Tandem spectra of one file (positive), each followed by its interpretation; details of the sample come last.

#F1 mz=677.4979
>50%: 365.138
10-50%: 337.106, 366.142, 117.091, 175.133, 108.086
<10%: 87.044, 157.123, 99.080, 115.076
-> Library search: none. Formula: undetermined. Small ions: 157.123 C9H17O2+, 117.091 C6H13O2+, 115.076 C6H11O2+, 87.044 C4H7O2+. Elutes at 9.0 min.

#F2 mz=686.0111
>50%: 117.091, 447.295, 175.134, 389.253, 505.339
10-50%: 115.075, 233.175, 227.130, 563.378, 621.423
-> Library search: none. Formula: undetermined. Elutes at 9.1 min.

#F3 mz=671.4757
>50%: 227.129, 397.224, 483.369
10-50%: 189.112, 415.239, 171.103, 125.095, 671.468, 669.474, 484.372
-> Ion formula probably C37H67O10+. Elutes at 9.1 min.

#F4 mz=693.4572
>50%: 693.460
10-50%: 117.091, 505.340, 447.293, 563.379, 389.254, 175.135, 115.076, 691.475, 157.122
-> Ion formula probably C37H66NaO10+. Elutes at 9.1 min.

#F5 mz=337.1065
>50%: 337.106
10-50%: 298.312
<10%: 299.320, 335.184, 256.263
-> Ion formula probably C18H18NaO5+. This scan alone may not settle the call. Elutes at 9.1 min.

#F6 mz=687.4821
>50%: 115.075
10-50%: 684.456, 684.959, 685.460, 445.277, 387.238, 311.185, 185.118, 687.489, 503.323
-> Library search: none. Formula: undetermined. Elutes at 9.1 min.

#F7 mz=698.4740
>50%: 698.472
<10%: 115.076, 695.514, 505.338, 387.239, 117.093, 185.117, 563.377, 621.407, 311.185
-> Ion formula probably C38H69NO8P+. This scan alone may not settle the call. Elutes at 9.1 min.

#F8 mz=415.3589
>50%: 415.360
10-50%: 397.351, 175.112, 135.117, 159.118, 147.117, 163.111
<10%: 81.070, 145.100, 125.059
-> C28H47O2+; most likely C28H46O2 as [M+H]+. No structure assigned. Estimated probability 0.80. Elutes at 9.2 min.
Chance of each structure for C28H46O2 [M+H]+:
  CC(C)C(C)CCC(C)C1CCC2C3C(C=O)=C4CC(O)CCC4(C)C3CCC12C: 17%
  7-Ketocampesterol, CC(C)C(C)CCC(C)C1CCC2C3C(=O)C=C4CC(O)CCC4(C)C3CCC12C: 12%
  CCC(CCCC1CCC2C3C(=O)C=C4CC(O)CCC4(C)C3CCC12C)C(C)C: 3%
  something else: 68%

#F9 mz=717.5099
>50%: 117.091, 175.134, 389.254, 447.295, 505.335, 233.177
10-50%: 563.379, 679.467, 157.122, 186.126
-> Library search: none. Formula: undetermined. Small ions: 117.091 C6H13O2+. Elutes at 9.2 min.

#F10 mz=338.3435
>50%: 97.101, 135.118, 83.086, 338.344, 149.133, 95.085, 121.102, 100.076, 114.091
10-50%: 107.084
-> C22H44NO+; most likely C22H43NO as [M+H]+. No structure assigned. Estimated probability 0.97. Elutes at 9.2 min.

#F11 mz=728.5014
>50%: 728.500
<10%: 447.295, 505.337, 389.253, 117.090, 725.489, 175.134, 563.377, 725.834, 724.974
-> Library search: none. Formula: undetermined. Elutes at 9.2 min.

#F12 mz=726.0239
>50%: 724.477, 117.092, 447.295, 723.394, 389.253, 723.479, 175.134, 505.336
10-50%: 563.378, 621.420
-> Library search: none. Formula: undetermined. Small ions: 117.092 C6H13O2+. Elutes at 9.2 min.

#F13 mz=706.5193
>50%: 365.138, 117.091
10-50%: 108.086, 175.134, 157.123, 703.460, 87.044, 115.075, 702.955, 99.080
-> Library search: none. Formula: undetermined. Small ions: 87.044 C4H7O2+. Elutes at 9.2 min.

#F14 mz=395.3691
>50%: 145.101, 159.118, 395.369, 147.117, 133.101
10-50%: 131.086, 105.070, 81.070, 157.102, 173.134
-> Fragment formulas: 159.118 C12H15+, 145.101 C11H13+. Ion formula probably C29H47+. Estimated probability 0.88. Elutes at 9.3 min.
Chance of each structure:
  Ikshusterol, CCC(CCC(C)C1CCC2C3C(O)C=C4CC(O)CCC4(C)C3CCC12C)C(C)C as [M+H-2H2O]+: 19%
  Stigmast-4-ene-3,6-diol, CCC(CCC(C)C1CCC2C3CC(O)C4=CC(O)CCC4(C)C3CCC12C)C(C)C as [M+H-2H2O]+: 4%
  CCC(CCC(C)C1CCC2C3C=CC4=CC=CCC4(C)C3CCC12C)C(C)C as [M+H]+: 4%
  something else: 73%

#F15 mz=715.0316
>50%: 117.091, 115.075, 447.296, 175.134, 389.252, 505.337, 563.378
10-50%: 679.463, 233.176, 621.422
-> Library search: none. Formula: undetermined. Small ions: 117.091 C6H13O2+. Elutes at 9.3 min.

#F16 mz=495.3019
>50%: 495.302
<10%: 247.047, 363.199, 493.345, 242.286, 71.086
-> Composition C29H45NaO3P+; not identified further. Another ion of the same compound would help confirm this. Elutes at 9.3 min.

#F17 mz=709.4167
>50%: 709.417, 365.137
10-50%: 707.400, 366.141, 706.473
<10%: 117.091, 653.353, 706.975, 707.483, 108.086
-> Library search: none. Formula: undetermined. Mass differences fit C4H8 to 653.353. Elutes at 9.3 min.

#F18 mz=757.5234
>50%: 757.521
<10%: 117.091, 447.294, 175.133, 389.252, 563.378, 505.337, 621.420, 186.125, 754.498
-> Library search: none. Formula: undetermined. Elutes at 9.4 min.

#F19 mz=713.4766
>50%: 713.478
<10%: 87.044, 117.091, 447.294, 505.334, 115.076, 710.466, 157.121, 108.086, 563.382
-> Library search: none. Formula: undetermined. Small ions: 115.076 C6H11O2+, 87.044 C4H7O2+. Elutes at 9.4 min.

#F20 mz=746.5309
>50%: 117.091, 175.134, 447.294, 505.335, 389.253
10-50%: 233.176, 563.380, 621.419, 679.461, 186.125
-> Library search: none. Formula: undetermined. Elutes at 9.4 min.

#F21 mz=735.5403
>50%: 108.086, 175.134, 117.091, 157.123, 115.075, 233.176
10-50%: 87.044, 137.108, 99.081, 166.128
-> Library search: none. Formula: undetermined. Small ions: 157.123 C9H17O2+, 137.108 C8H13N2+, 99.081 C6H11O+, 87.044 C4H7O2+. Elutes at 9.4 min.

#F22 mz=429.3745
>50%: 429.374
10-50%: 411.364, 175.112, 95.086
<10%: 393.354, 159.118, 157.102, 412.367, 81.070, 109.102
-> [M+H]+ of C29H48O2; a weak lead is CCC(CCC(C)C1CCC2C3C(=O)C=C4CC(O)CCC4(C)C3CCC12C)C(C)C or something close to it. Class: Steroids and steroid derivatives. Estimated probability 0.51. Elutes at 9.4 min.
Chance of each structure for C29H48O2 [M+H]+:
  CCC(CCC(C)C1CCC2C3C(=O)C=C4CC(O)CCC4(C)C3CCC12C)C(C)C: 24%
  6alpha-hydroxystigmast-4-en-3-one, CCC(CCC(C)C1CCC2C3CC(O)C4=CC(=O)CCC4(C)C3CCC12C)C(C)C: 10%
  CCC(CCC(C)C1CCC2C3C(C=O)=C4CC(O)CCC4(C)C3CCC12C)C(C)C: 5%
  something else: 61%

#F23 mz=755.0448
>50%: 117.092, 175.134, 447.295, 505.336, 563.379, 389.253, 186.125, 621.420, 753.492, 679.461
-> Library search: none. Formula: undetermined. Small ions: 117.092 C6H13O2+. Elutes at 9.4 min.

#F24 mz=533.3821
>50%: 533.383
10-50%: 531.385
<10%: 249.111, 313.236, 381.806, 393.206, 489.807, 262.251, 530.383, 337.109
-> Ion formula probably C30H54NaO6+. Another ion of the same compound would help confirm this. Elutes at 9.5 min.

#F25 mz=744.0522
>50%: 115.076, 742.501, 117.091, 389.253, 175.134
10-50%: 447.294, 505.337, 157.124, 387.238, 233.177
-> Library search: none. Formula: undetermined. Elutes at 9.5 min.

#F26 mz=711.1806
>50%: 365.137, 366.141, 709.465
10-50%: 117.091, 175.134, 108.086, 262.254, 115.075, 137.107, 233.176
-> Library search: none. Formula: undetermined. Small ions: 137.107 C8H13N2+. Elutes at 9.5 min.

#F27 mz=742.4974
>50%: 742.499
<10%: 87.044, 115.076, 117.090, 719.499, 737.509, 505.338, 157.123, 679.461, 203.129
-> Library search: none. Formula: undetermined. Small ions: 157.123 C9H17O2+, 115.076 C6H11O2+, 87.044 C4H7O2+. Elutes at 9.6 min.

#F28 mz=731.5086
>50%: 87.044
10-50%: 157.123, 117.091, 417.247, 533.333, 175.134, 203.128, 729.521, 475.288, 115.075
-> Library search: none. Formula: undetermined. Small ions: 157.123 C9H17O2+, 87.044 C4H7O2+. Elutes at 9.6 min.

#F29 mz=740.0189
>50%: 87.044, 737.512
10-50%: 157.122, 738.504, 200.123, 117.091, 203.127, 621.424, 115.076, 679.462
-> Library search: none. Formula: undetermined. Small ions: 115.076 C6H11O2+, 87.044 C4H7O2+. Elutes at 9.6 min.

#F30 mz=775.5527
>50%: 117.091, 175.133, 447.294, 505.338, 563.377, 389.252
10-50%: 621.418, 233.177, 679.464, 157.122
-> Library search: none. Formula: undetermined. Small ions: 117.091 C6H13O2+. Elutes at 9.6 min.

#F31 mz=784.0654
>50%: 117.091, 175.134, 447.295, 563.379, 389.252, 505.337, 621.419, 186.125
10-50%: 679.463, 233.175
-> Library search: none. Formula: undetermined. Elutes at 9.6 min.

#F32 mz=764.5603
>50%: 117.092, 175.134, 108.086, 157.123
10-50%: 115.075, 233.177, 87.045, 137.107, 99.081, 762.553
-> Tentatively the lipid PC O-36:6 (C44H78NO7P, [M+H]+). This scan alone may not settle the call. Estimated probability 0.68. Elutes at 9.6 min.

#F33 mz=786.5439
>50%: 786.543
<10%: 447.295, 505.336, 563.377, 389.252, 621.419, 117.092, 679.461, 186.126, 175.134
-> Ion formula probably C44H78NNaO7P+. Another ion of the same compound would help confirm this. Elutes at 9.6 min.

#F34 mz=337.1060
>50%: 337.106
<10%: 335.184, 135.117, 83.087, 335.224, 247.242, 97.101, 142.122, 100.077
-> Ion formula probably C18H18NaO5+. This scan alone may not settle the call. Elutes at 9.7 min.

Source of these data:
Sample origin: Homo sapiens
Mass spectrometer: maXis
Preparation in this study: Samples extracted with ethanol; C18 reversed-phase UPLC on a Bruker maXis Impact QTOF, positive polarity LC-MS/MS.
Run details: clinical group: healthy late preterm infant; method: C18 RP-UPLC maXis Impact positive mode; material: oral cavity swab
